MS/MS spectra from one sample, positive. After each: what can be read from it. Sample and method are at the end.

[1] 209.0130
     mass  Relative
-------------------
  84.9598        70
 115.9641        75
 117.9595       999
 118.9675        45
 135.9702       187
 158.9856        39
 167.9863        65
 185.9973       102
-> Likely inorganic or metal-containing ion. Confidence 0.80. RT = 470 s

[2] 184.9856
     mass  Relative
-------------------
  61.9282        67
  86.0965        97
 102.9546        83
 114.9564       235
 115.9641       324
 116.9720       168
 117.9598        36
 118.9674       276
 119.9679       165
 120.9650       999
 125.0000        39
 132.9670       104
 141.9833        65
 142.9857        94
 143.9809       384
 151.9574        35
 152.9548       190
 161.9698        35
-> Likely inorganic or metal-containing ion. Confidence 0.80. RT = 470 s

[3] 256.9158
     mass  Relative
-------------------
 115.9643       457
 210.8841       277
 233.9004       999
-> Likely inorganic or metal-containing ion. Confidence 0.80. RT = 472 s

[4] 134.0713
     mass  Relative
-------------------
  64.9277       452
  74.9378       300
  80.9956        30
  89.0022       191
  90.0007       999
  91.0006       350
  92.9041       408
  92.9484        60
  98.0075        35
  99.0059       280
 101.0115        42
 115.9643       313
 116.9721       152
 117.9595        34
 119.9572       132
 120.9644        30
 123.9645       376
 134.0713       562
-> Tentative composition C7H8N3+. This ion alone may not settle the call. Some main peaks are unassigned, so the spectrum may be mixed. RT = 473 s

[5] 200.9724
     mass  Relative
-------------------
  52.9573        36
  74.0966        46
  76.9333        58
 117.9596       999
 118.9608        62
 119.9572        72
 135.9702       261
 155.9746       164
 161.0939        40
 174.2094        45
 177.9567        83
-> Likely inorganic or metal-containing ion. Confidence 0.80. RT = 473 s

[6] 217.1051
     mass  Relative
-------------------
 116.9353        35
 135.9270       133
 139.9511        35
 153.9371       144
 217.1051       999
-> Likely inorganic or metal-containing ion. This scan alone may not settle the call. Confidence 0.78. RT = 474 s

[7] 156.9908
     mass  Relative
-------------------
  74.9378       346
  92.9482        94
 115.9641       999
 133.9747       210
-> Likely inorganic or metal-containing ion. Confidence 0.80. RT = 475 s

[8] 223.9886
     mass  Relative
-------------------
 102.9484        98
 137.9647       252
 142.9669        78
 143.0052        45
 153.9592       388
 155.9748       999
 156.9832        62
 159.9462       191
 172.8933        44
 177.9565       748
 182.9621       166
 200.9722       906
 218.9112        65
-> Likely inorganic or metal-containing ion. Confidence 0.80. RT = 476 s

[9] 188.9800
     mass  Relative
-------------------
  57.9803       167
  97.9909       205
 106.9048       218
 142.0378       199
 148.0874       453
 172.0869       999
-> Unassigned. RT = 476 s

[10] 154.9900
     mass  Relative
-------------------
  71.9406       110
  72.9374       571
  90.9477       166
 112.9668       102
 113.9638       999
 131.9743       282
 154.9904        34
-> Likely inorganic or metal-containing ion. Confidence 0.80. RT = 477 s

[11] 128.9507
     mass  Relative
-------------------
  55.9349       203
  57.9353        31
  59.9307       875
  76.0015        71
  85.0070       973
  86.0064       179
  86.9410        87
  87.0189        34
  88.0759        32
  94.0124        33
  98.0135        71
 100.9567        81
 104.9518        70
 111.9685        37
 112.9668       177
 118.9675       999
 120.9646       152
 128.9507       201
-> Likely inorganic or metal-containing ion. Confidence 0.80. RT = 477 s

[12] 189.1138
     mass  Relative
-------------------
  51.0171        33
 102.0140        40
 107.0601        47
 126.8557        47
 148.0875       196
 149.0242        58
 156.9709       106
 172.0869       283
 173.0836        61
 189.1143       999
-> Ion formula C10H13N4+; adduct and structure open. This scan alone may not settle the call. Confidence 0.98. RT = 478 s.
Peak formulas, by exact mass: 189.1143: C10H13N4+ (precursor) | 172.0869: C10H10N3+ (loss of NH3) | 148.0875: C8H10N3+ (loss of C2H3N) | 107.0601: C6H7N2+ (loss of C4H6N2)

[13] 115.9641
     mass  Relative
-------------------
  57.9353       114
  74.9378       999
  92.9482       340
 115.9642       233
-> Likely inorganic or metal-containing ion. Confidence 0.80. RT = 479 s

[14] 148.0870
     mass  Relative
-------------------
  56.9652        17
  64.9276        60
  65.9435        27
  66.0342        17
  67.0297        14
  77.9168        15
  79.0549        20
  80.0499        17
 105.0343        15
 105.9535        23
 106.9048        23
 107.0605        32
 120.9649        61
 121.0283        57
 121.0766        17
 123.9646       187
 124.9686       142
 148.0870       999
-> Likely formula C8H9N3 ([M+H]+, ion C8H10N3+). RT = 481 s

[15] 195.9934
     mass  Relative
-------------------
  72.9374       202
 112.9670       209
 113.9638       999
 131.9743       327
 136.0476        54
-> Likely inorganic or metal-containing ion. Confidence 0.80. RT = 483 s

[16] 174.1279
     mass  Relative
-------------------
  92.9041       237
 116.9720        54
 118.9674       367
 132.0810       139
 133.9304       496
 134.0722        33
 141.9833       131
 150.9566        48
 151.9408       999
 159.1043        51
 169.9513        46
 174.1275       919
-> Tentative composition C12H16N+. This scan alone may not settle the call. Some main peaks are unassigned, so the spectrum may be mixed. RT = 484 s

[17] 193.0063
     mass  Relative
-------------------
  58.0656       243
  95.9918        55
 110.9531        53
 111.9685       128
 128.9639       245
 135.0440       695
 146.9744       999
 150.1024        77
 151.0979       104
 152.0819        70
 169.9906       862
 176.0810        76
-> Reads as iron adduct ion (FeC7H9N2O+). Confidence 0.68. RT = 485 s

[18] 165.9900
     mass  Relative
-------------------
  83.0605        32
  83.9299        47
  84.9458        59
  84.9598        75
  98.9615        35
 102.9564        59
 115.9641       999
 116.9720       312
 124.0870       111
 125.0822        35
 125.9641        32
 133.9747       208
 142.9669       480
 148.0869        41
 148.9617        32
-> Likely inorganic or metal-containing ion. Confidence 0.80. RT = 486 s

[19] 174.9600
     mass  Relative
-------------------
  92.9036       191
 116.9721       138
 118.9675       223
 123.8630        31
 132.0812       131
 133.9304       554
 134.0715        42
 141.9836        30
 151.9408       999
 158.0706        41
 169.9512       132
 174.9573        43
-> Likely inorganic or metal-containing ion. Confidence 0.80. RT = 488 s

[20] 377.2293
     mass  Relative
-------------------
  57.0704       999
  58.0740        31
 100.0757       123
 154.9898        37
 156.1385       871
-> Unassigned. RT = 488 s

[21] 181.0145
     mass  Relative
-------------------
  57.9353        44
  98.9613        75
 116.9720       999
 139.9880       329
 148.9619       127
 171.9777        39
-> Likely inorganic or metal-containing ion. Confidence 0.80. RT = 488 s

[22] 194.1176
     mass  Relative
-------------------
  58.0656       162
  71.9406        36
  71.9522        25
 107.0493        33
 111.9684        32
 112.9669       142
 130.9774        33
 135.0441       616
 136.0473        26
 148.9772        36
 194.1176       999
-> [M]+ of C11H16NO2; best candidate, uncertain: (4-carboxyphenyl)methyl-trimethylazanium, C[N+](C)(C)Cc1ccc(C(=O)O)cc1. Confidence 0.52. RT = 489 s.
Peak formulas, by exact mass: 194.1176: C11H16NO2+ (precursor) | 135.0441: C8H7O2+ (loss of C3H9N) | 107.0493: C7H7O+ (loss of C4H9NO) | 58.0656: C3H8N+
Structure candidates for C11H16NO2 [M]+, most likely first: (4-carboxyphenyl)methyl-trimethylazanium, C[N+](C)(C)Cc1ccc(C(=O)O)cc1: 52% | other: 48%

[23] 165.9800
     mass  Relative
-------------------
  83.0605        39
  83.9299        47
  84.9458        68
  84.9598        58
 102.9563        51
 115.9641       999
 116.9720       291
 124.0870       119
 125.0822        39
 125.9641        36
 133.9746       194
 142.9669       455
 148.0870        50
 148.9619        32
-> Likely inorganic or metal-containing ion. Confidence 0.80. RT = 489 s

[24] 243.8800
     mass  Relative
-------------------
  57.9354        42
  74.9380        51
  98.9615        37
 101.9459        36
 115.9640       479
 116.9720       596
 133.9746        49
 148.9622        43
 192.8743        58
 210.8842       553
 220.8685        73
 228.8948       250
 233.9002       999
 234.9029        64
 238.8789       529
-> Likely inorganic or metal-containing ion. Confidence 0.80. RT = 494 s

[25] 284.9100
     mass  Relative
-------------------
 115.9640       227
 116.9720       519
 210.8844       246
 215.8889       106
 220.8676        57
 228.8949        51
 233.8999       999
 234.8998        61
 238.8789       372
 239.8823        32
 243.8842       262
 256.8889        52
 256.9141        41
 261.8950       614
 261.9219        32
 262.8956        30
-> Likely inorganic or metal-containing ion. Confidence 0.80. RT = 495 s

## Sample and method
MS platform: Q Exactive
Sample metadata: run type: blank
Title: ABX 3D Mouse Plates 22-28
Tags: 3DMouse
Accession: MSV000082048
